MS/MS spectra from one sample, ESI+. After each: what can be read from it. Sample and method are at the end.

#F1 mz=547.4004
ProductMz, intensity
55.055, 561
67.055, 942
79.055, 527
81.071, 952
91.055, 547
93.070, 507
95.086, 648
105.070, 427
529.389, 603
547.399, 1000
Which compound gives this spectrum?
Ion formula probably C33H55O6+. Estimated probability 0.85. CE 27.5.
Peak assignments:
55.055: C4H7+
67.055: C5H7+
79.055: C6H7+
81.071: C6H9+
91.055: C7H7+
93.070: C7H9+
95.086: C7H11+
105.070: C8H9+
529.389: C33H53O5+ loss of H2O
547.399: C33H55O6+ (precursor)

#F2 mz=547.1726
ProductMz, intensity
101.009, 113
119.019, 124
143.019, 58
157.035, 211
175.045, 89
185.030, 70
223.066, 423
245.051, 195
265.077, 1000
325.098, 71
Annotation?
Neutral losses: C12H20O10 to 223.066. Ranked ion formulas (unconfirmed): C24H32N2NaO9S+ 0.19. CE 27.5.

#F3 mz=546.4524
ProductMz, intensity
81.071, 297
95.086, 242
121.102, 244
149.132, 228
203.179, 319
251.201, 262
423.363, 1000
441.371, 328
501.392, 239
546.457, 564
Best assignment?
By mass alone: 121.102 C9H13+, 95.086 C7H11+, 81.071 C6H9+. CE 27.5.

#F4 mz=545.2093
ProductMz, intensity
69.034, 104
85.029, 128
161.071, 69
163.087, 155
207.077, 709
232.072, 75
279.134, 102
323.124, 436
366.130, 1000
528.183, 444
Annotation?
Ion C22H33N4O12+, likely [M+NH4]+ of C22H29N3O12; structure open. Estimated probability 0.78. CE 27.5.
Peak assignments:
69.034: C4H5O+
85.029: C4H5O2+
161.071: C9H9N2O+
163.087: C9H11N2O+
207.077: C10H11N2O3+
232.072: C11H10N3O3+
279.134: C14H19N2O4+
323.124: C15H19N2O6+
366.130: C16H20N3O7+ loss of C6H13NO5
528.183: C22H30N3O12+ loss of NH3

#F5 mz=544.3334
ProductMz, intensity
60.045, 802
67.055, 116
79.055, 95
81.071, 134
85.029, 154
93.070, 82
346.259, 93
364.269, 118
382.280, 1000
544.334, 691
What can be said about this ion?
Neutral losses: C6H10O5 to 382.280. By mass alone: 93.070 C7H9+, 85.029 C4H5O2+, 81.071 C6H9+, 79.055 C6H7+. CE 27.5.

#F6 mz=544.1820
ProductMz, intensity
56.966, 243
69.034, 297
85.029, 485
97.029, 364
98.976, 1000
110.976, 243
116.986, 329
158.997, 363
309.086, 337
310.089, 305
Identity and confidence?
By mass alone: 97.029 C5H5O2+, 85.029 C4H5O2+. CE 27.5.

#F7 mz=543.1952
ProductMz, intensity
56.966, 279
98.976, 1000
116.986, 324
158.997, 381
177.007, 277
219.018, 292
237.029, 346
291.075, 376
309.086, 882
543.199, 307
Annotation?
No annotation. CE 27.5.

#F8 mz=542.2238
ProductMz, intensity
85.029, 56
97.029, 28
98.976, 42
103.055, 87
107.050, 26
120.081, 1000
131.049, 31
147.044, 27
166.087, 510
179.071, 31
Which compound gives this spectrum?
Ion formula probably C25H36NO12+. Estimated probability 0.63. CE 27.5.
Peak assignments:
85.029: C4H5O2+
103.055: C8H7+
120.081: C8H10N+
166.087: C9H12NO2+

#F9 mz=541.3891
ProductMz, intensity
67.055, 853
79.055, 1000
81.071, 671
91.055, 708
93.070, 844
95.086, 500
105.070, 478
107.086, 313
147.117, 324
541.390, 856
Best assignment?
By mass alone: 147.117 C11H15+, 107.086 C8H11+, 105.070 C8H9+, 95.086 C7H11+, 93.070 C7H9+, 91.055 C7H7+, 81.071 C6H9+, 79.055 C6H7+. CE 27.5.

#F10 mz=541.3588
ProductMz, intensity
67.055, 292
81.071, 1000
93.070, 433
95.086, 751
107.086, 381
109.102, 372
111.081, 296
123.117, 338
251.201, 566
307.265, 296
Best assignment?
Ion formula probably C26H53O11+. Estimated probability 0.63. CE 27.5.
Peak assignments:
67.055: C5H7+
81.071: C6H9+
93.070: C7H9+
95.086: C7H11+
107.086: C8H11+
109.102: C8H13+
111.081: C7H11O+
123.117: C9H15+
251.201: C16H27O2+

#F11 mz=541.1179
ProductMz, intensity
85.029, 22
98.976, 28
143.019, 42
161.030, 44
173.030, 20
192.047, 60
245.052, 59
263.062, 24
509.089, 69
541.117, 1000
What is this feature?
By mass alone: 85.029 C4H5O2+. CE 27.5.

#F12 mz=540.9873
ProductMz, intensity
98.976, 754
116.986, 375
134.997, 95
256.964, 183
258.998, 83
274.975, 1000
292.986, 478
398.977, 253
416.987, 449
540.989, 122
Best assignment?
Likely inorganic or metal-containing ion. Estimated probability 0.80. CE 27.5.

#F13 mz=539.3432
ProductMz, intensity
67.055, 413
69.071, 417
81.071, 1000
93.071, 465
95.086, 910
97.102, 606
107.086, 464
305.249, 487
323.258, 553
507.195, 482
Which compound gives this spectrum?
By mass alone: 107.086 C8H11+, 97.102 C7H13+, 95.086 C7H11+, 93.071 C7H9+, 81.071 C6H9+, 69.071 C5H9+, 67.055 C5H7+. CE 27.5.

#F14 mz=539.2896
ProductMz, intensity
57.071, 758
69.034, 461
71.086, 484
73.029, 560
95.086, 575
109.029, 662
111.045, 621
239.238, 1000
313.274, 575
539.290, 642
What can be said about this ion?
By mass alone: 111.045 C6H7O2+, 109.029 C6H5O2+, 95.086 C7H11+. CE 27.5.

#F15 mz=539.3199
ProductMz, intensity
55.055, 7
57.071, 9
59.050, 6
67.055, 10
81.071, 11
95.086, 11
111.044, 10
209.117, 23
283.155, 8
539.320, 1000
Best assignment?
By mass alone: 111.044 C6H7O2+, 95.086 C7H11+, 81.071 C6H9+. Ranked ion formulas (unconfirmed): C27H48NaO9+ 0.12. CE 27.5.

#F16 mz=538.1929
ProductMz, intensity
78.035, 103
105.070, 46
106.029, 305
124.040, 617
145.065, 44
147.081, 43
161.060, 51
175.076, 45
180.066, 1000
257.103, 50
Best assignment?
Ion formula probably C25H32NO12+. Estimated probability 0.87. CE 27.5.
Peak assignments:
78.035: C5H4N+
105.070: C8H9+
106.029: C6H4NO+
124.040: C6H6NO2+
145.065: C10H9O+
147.081: C10H11O+
161.060: C10H9O2+
175.076: C11H11O2+
180.066: C9H10NO3+
257.103: C12H17O6+

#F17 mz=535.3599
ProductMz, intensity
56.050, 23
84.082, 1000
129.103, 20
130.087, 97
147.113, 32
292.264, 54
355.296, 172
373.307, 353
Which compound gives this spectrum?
Neutral losses: C6H10O5 to 373.307, C6H12O6 to 355.296. By mass alone: 130.087 C6H12NO2+, 84.082 C5H10N+. Ranked ion formulas (unconfirmed): C26H51N2O9+ 0.27. CE 27.5.

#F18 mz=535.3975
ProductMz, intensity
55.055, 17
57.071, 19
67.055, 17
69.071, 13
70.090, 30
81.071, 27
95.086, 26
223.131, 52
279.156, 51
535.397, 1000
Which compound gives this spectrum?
Ion formula probably C30H56NaO6+. Estimated probability 0.61. CE 27.5.
Peak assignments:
55.055: C4H7+
57.071: C4H9+
67.055: C5H7+
69.071: C5H9+
81.071: C6H9+
95.086: C7H11+
223.131: C11H20NaO3+
535.397: C30H56NaO6+ (precursor)

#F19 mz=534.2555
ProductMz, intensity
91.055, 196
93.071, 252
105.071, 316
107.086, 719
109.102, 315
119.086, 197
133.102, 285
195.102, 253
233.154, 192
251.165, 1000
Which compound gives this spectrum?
Ranked ion formulas (unconfirmed): C24H40NO12+ 0.82. Assuming C24H40NO12+: fragment formulas: 251.165 C15H23O3+, 233.154 C15H21O2+, 195.102 C11H15O3+, 133.102 C10H13+, 119.086 C9H11+, 109.102 C8H13+, 107.086 C8H11+, 105.071 C8H9+, 93.071 C7H9+, 91.055 C7H7+. CE 27.5.

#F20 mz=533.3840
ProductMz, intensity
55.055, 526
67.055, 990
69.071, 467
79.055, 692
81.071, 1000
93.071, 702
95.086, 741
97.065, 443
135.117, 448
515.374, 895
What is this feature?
Ion C32H53O6+, likely [M+H]+ of C32H52O6; structure open. Estimated probability 0.75. CE 27.5.
Peak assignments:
55.055: C4H7+
67.055: C5H7+
69.071: C5H9+
79.055: C6H7+
81.071: C6H9+
93.071: C7H9+
95.086: C7H11+
97.065: C6H9O+
135.117: C10H15+
515.374: C32H51O5+ loss of H2O

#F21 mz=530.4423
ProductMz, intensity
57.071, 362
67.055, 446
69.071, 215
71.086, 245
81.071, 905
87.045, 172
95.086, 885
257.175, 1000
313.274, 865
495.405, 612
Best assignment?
Ion formula probably C30H60NO6+. CE 27.5.
Peak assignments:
57.071: C4H9+
67.055: C5H7+
69.071: C5H9+
71.086: C5H11+
81.071: C6H9+
87.045: C4H7O2+
95.086: C7H11+
257.175: C14H25O4+
313.274: C19H37O3+
495.405: C30H55O5+ loss of H2O + NH3

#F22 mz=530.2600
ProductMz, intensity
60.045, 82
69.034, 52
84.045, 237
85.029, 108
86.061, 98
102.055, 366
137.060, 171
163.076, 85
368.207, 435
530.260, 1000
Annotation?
Ion formula probably C25H40NO11+. Estimated probability 0.57. CE 27.5.
Peak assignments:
60.045: C2H6NO+
69.034: C4H5O+
84.045: C4H6NO+
85.029: C4H5O2+
86.061: C4H8NO+
102.055: C4H8NO2+
137.060: C8H9O2+
163.076: C10H11O2+
368.207: C19H30NO6+ loss of C6H10O5
530.260: C25H40NO11+ (precursor)

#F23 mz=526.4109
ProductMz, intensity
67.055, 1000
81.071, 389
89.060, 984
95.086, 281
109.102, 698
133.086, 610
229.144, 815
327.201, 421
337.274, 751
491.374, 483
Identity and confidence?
Ion formula probably C30H56NO6+. CE 27.5.
Peak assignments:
67.055: C5H7+
81.071: C6H9+
95.086: C7H11+
109.102: C8H13+
229.144: C12H21O4+
337.274: C21H37O3+ loss of C9H19NO3
491.374: C30H51O5+ loss of H2O + NH3

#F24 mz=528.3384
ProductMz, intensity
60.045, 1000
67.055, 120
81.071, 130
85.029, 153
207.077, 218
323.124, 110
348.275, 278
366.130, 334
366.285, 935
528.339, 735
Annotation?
Ion formula probably C24H50NO11+. The call may need more than this one scan. Estimated probability 0.63. CE 27.5.
Peak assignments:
67.055: C5H7+
81.071: C6H9+
85.029: C4H5O2+
348.275: C18H38NO5+ loss of C6H12O6
366.285: C18H40NO6+ loss of C6H10O5
528.339: C24H50NO11+ (precursor)

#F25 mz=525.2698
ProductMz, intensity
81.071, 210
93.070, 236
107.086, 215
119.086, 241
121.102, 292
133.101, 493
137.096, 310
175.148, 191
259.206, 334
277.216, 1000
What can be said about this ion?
Ion formula probably C27H41O10+. Estimated probability 0.81. CE 27.5.
Peak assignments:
81.071: C6H9+
93.070: C7H9+
107.086: C8H11+
119.086: C9H11+
121.102: C9H13+
133.101: C10H13+
137.096: C9H13O+
175.148: C13H19+
259.206: C18H27O+
277.216: C18H29O2+

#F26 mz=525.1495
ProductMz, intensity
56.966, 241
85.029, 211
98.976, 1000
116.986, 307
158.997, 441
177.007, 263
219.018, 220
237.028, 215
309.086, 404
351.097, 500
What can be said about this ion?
By mass alone: 85.029 C4H5O2+. CE 27.5.

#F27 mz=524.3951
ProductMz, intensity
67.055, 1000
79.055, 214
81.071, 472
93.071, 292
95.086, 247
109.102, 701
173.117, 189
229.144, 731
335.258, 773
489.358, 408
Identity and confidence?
Ion formula probably C30H54NO6+. CE 27.5.
Peak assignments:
67.055: C5H7+
79.055: C6H7+
81.071: C6H9+
93.071: C7H9+
95.086: C7H11+
109.102: C8H13+
173.117: C9H17O3+
229.144: C12H21O4+
335.258: C21H35O3+ loss of C9H19NO3
489.358: C30H49O5+ loss of H2O + NH3

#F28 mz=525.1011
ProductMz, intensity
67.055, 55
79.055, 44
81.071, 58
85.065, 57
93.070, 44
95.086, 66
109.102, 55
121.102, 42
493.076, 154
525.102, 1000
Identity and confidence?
Neutral losses: CH4O to 493.076. By mass alone: 121.102 C9H13+, 109.102 C8H13+, 95.086 C7H11+, 93.070 C7H9+, 85.065 C5H9O+, 81.071 C6H9+, 79.055 C6H7+, 67.055 C5H7+. CE 27.5.

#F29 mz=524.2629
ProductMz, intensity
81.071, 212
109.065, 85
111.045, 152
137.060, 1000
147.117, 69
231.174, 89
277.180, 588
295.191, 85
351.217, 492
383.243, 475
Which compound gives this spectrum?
Neutral losses: C2H8NO4P to 383.243. By mass alone: 147.117 C11H15+, 111.045 C6H7O2+, 109.065 C7H9O+, 81.071 C6H9+. Ranked ion formulas (unconfirmed): C23H43NO10P+ 0.35. CE 27.5.

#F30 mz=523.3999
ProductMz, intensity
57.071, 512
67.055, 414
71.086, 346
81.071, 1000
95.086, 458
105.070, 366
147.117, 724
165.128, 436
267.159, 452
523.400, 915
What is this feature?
By mass alone: 165.128 C11H17O+, 147.117 C11H15+, 105.070 C8H9+, 95.086 C7H11+, 81.071 C6H9+. CE 27.5.

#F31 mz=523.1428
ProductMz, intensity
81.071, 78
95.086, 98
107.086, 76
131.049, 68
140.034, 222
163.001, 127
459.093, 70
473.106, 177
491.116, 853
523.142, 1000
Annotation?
Neutral losses: CH4O to 491.116. By mass alone: 140.034 C6H6NO3+, 107.086 C8H11+, 95.086 C7H11+, 81.071 C6H9+. CE 27.5.

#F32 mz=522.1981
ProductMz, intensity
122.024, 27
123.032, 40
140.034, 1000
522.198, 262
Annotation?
By mass alone: 140.034 C6H6NO3+. Ranked ion formulas (unconfirmed): C25H32NO11+ 0.87. If right, neutral C25H28O11, [M+NH4]+. CE 27.5.

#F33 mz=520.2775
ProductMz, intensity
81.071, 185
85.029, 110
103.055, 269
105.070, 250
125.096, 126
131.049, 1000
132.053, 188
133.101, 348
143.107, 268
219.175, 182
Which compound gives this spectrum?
By mass alone: 143.107 C8H15O2+, 133.101 C10H13+, 125.096 C8H13O+, 105.070 C8H9+, 103.055 C8H7+, 85.029 C4H5O2+, 81.071 C6H9+. CE 27.5.

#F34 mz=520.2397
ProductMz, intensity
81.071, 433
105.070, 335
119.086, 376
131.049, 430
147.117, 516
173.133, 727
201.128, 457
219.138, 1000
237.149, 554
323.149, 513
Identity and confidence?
Ion formula probably C23H38NO12+. Estimated probability 0.59. CE 27.5.
Peak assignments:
81.071: C6H9+
105.070: C8H9+
119.086: C9H11+
131.049: C9H7O+
147.117: C11H15+
173.133: C13H17+
201.128: C14H17O+
219.138: C14H19O2+
237.149: C14H21O3+
323.149: C17H23O6+ loss of C6H15NO6

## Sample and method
Study organism: Euonymus alatus
MS platform: Q Exactive
Project: Reference metabolome of Euonymus alatus, several tissues, redundant spectra removed
